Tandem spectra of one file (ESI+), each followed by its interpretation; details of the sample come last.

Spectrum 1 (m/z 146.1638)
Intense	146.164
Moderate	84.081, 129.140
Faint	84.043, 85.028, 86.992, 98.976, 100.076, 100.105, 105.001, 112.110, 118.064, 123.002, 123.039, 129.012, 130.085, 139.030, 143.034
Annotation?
Best ion formula, uncertain: C7H20N3+. This scan alone may not settle the call. Retention 89 s.

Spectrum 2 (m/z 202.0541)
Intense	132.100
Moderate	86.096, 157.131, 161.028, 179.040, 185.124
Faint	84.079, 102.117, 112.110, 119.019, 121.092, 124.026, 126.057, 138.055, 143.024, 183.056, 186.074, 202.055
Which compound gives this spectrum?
Unassigned. Retention 88 s.

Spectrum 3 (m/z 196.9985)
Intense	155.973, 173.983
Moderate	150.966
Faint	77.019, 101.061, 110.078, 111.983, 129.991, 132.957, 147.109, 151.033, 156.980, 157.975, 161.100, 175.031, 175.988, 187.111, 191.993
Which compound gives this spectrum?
Likely inorganic or metal-containing ion. This scan alone may not settle the call. Estimated probability 0.78. Retention 90 s.

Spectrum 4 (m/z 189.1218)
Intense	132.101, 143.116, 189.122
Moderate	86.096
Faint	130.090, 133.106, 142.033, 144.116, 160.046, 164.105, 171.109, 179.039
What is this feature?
Ion C8H17N2O3+, likely [M+H]+ of C8H16N2O3; structure open. This scan alone may not settle the call. Estimated probability 0.93. Retention 90 s.
Chance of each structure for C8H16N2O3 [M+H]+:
  Gly-Leu, CC(C)CC(NC(=O)CN)C(=O)O 0.30
  none of these 0.70
Annotated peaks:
  86.096 C5H12N+ (loss of C3H5NO3)
  132.101 C6H14NO2+ (loss of C2H3NO)
  143.116 C7H15N2O+ (loss of CH2O2)
  189.122 C8H17N2O3+ (precursor)

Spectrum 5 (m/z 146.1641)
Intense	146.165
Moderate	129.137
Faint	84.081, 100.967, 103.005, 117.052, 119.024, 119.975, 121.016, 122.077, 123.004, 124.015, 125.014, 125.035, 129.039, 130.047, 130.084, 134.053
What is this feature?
Ion C7H20N3+, likely [M+H]+ of C7H19N3; structure open. Retention 90 s.

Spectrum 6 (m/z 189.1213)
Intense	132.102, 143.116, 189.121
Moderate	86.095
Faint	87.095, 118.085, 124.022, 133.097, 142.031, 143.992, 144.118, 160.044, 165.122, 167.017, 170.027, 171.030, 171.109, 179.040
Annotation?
Ion C8H17N2O3+, likely [M+H]+ of C8H16N2O3; structure open. Likely class: Carboxylic acids and derivatives. This scan alone may not settle the call. Estimated probability 0.89. Retention 87 s.
Chance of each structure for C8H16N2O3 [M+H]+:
  Gly-Leu, CC(C)CC(NC(=O)CN)C(=O)O 0.23
  Gly-Ile, CCC(C)C(NC(=O)CN)C(=O)O 0.07
  3-methyl-2-(methylcarbamoylamino)pentanoic acid, CCC(C)C(NC(=O)NC)C(=O)O 0.03
  none of these 0.67
Annotated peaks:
  86.095 C5H12N+ (loss of C3H5NO3)
  118.085 C5H12NO2+ (loss of C3H5NO)
  132.102 C6H14NO2+ (loss of C2H3NO)
  133.097 C5H13N2O2+ (loss of C3H4O)
  143.116 C7H15N2O+ (loss of CH2O2)
  189.121 C8H17N2O3+ (precursor)

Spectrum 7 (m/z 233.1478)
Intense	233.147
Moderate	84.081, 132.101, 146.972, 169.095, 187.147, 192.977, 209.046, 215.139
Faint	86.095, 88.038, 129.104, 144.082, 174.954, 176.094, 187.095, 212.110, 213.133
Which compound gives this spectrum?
Ion formula C10H21N2O4+; adduct and structure open. This scan alone may not settle the call. Retention 90 s.

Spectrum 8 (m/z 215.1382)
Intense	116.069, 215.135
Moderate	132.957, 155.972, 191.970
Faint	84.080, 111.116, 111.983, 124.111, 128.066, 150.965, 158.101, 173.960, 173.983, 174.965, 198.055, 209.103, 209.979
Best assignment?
Best ion formula, uncertain: C10H19N2O3+. This scan alone may not settle the call. Retention 89 s.

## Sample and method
Species: Mus musculus
Acquired on: maXis
Preparation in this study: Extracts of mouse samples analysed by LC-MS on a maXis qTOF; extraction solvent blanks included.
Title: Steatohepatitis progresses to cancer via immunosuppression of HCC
Tags: HCC, NAFLD, NASH
